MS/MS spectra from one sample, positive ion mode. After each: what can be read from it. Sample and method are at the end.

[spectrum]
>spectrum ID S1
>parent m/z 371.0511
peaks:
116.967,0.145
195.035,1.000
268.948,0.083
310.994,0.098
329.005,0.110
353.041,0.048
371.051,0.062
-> Reads as metal adduct ion. RT = 1655 s

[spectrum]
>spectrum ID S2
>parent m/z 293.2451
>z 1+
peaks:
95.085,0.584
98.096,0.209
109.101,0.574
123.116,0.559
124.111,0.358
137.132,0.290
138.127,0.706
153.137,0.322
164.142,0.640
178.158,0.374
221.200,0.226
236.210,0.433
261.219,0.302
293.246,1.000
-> Ion formula C19H33O2+; adduct and structure open. RT = 1687 s

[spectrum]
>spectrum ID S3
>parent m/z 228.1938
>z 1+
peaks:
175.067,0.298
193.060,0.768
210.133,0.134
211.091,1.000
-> Ion formula C13H26NO2+; adduct and structure open. This scan alone may not settle the call. Much of the strong signal is not assigned to this ion. RT = 1632 s

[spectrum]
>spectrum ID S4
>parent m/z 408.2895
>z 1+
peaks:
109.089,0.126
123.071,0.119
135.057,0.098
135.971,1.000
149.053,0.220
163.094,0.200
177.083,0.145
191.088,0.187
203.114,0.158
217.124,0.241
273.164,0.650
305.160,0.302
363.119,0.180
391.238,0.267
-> Ion formula C24H42NO2S+; adduct and structure open. This scan alone may not settle the call. Much of the strong signal is not assigned to this ion. RT = 1625 s

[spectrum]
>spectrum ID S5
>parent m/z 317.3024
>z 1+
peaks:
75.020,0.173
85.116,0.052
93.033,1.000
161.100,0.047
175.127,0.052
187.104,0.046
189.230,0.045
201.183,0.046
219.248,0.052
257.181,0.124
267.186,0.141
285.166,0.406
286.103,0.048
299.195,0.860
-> Ion formula probably C19H41O3+. Much of the strong signal is not assigned to this ion. RT = 1681 s

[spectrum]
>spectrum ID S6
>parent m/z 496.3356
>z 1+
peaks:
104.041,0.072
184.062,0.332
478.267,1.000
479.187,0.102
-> Ion formula C24H51NO7P+; adduct and structure open. This scan alone may not settle the call. Much of the strong signal is not assigned to this ion. RT = 1634 s

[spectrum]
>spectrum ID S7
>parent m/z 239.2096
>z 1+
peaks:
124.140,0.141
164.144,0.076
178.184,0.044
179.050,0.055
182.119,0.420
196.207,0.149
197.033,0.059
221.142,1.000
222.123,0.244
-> Ion formula C14H27N2O+; adduct and structure open. This scan alone may not settle the call. Much of the strong signal is not assigned to this ion. RT = 1611 s

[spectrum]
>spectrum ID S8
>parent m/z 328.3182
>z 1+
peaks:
95.085,0.141 C7H11+
97.101,0.053 C7H13+
109.100,0.097 C8H13+
111.116,0.042 C8H15+
123.116,0.056 C9H15+
267.265,0.054
310.308,0.293 C20H40NO+
311.292,1.000 C20H39O2+
328.318,0.848 C20H42NO2+ (precursor)
-> [M+H]+ of C20H41NO2; probably NAE 18:0, CCCCCCCCCCCCCCCCCC(=O)NCCO or a near isomer. Class: Organonitrogen compounds. RT = 1636 s.
Possible structures for C20H41NO2 [M+H]+ (probability): 0.70 NAE 18:0, CCCCCCCCCCCCCCCCCC(=O)NCCO; 0.30 other

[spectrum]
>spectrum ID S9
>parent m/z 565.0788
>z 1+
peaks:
183.993,0.060
371.003,1.000 C9H13N2O10P2+
371.783,0.040
505.500,0.062
509.091,0.061 C14H27N2O14P2+
546.377,0.273
547.424,0.296
-> Ion formula probably C16H27N2O16P2+. This scan alone may not settle the call. RT = 1623 s.
Possible structures for C16H26N2O16P2 [M+H]+ (probability): 0.24 dTDP-D-glucose, Cc1cn(C2CC(O)C(COP(=O)(O)OP(=O)(O)OC3OC(CO)C(O)C(O)C3O)O2)c(=O)[nH]c1=O; 0.03 TDP-rhamnose, Cc1cn(C2OC(COP(=O)(O)OP(=O)(O)OC3OC(C)C(O)C(O)C3O)C(O)C2O)c(=O)[nH]c1=O; 0.73 other

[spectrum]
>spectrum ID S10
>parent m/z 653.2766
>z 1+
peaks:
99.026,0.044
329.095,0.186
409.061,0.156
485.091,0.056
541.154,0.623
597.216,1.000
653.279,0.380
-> Mass differences fit C4H8 to 597.216. Ranked ion formulas (unconfirmed): C36H42N2NaO8+ 0.11. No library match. RT = 1637 s

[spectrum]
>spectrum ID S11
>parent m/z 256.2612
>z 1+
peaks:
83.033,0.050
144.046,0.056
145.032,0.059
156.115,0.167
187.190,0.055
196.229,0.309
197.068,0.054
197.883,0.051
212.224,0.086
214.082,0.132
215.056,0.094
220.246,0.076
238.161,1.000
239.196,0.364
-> Ion formula probably C16H34NO+. Much of the strong signal is not assigned to this ion. RT = 1654 s

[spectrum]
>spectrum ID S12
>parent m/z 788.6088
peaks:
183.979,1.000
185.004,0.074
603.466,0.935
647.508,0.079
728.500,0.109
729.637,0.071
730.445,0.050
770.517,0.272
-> A weak lead: PC 36:1, C44H86NO8P, [M+H]+. RT = 1661 s

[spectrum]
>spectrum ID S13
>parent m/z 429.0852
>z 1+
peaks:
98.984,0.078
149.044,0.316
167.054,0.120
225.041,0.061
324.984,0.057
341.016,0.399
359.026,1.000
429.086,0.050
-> Reads as siloxane background ion. RT = 1674 s

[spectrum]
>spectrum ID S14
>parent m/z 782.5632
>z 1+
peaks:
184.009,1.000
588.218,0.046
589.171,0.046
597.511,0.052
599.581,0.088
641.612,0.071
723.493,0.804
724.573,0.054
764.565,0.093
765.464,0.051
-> Ion formula probably C44H81NO8P+. This scan alone may not settle the call. RT = 1679 s

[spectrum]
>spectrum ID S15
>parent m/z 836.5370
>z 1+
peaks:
651.542,1.000 C40H76O4P+
652.339,0.052
749.536,0.055
777.558,0.116
818.502,0.113 C46H75O10P+•
-> Ion formula probably C46H79NO10P+. RT = 1616 s

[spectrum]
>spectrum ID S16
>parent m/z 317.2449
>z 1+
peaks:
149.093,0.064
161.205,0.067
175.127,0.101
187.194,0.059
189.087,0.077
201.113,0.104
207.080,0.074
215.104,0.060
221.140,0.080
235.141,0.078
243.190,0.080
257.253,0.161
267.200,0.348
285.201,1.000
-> Ion formula probably C21H33O2+. This ion alone may not settle the call. Much of the strong signal is not assigned to this ion. RT = 1619 s

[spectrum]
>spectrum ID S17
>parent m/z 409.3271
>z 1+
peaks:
95.085,0.250 C7H11+
107.085,0.118 C8H11+
109.101,0.230 C8H13+
121.100,0.171 C9H13+
123.116,0.151 C9H15+
135.116,0.184 C10H15+
149.132,0.121 C11H17+
151.074,0.389 C9H11O2+
191.105,0.132 C12H15O2+
205.194,0.147 C15H25+
219.209,0.122 C16H27+
299.271,0.271 C22H35+
317.282,1.000 C22H37O+
335.292,0.149 C22H39O2+
-> Probably MG 22:3, C25H44O4, as [M+H]+. RT = 1686 s

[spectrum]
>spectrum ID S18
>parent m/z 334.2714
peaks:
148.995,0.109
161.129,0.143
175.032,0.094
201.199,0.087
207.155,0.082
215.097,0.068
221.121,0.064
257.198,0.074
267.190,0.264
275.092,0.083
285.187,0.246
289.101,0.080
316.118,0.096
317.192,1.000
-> Ion formula probably C21H36NO2+. Much of the strong signal is not assigned to this ion. RT = 1682 s

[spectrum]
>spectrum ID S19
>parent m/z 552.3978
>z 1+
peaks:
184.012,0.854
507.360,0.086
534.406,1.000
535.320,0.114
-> Ion formula probably C28H59NO7P+. Much of the strong signal is not assigned to this ion. RT = 1660 s

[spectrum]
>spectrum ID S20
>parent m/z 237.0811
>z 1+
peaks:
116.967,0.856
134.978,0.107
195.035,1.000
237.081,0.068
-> Likely calcium adduct ion: CaC8H21O3S+. RT = 1644 s

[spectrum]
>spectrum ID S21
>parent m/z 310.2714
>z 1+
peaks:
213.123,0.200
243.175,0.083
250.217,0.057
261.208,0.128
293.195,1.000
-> Ion formula probably C19H36NO2+. Much of the strong signal is not assigned to this ion. RT = 1684 s

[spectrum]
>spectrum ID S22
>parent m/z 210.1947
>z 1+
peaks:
96.080,0.052 C6H10N+
98.096,0.237 C6H12N+
113.107,0.098 C6H13N2+
138.127,0.556 C9H16N+
148.111,0.094
149.119,0.114 C10H15N+•
150.090,0.122
152.106,0.056
153.109,0.083
153.137,1.000 C9H17N2+
164.106,0.067
192.136,0.083
193.168,0.156 C12H21N2+
210.195,0.373 C12H24N3+ (precursor)
-> Likely formula C12H23N3 ([M+H]+, ion C12H24N3+). RT = 1685 s

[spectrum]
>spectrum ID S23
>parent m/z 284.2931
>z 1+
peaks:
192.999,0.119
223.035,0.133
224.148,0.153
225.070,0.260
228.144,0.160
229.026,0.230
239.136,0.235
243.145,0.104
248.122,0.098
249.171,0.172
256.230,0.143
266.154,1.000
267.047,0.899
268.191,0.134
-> Ion formula probably C18H38NO+. This scan alone may not settle the call. Much of the strong signal is not assigned to this ion. RT = 1665 s

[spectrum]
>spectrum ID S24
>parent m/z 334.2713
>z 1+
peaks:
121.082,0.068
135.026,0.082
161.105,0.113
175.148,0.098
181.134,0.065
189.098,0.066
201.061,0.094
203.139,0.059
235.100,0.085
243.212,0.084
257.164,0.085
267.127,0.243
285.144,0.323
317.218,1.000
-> Ion formula probably C21H36NO2+. Much of the strong signal is not assigned to this ion. RT = 1618 s

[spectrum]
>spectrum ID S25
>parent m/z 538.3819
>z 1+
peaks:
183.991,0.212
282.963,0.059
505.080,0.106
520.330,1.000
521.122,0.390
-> Ion formula probably C27H57NO7P+. Much of the strong signal is not assigned to this ion. RT = 1620 s

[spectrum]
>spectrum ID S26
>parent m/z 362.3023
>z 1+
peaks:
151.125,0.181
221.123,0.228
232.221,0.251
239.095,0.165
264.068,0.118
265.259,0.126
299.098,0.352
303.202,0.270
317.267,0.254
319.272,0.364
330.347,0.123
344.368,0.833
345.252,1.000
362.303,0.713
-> Ion formula probably C23H40NO2+. Much of the strong signal is not assigned to this ion. RT = 1627 s

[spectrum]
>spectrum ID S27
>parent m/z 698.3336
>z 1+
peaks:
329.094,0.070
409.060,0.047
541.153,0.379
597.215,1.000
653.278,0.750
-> Mass differences fit C2H7N to 653.278. Ranked ion formulas (unconfirmed): C34H52NO14+ 0.19. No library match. RT = 1638 s

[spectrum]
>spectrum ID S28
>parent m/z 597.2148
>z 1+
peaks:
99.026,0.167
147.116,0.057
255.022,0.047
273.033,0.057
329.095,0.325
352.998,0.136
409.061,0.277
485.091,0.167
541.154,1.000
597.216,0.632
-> Mass differences fit C4H8 to 541.154. Fragments with one fitting formula: 147.116 C11H15+. Formula: undetermined. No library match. RT = 1663 s

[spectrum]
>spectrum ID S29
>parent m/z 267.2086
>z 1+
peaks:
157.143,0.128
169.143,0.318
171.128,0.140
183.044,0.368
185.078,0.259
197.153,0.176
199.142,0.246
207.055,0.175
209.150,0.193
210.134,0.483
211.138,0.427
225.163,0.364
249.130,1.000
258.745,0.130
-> Mass differences fit C3H6 to 225.163. Formula: undetermined. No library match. RT = 1633 s

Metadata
Source: Mus musculus
Material: lung
Strain: C57BL/6J
Method: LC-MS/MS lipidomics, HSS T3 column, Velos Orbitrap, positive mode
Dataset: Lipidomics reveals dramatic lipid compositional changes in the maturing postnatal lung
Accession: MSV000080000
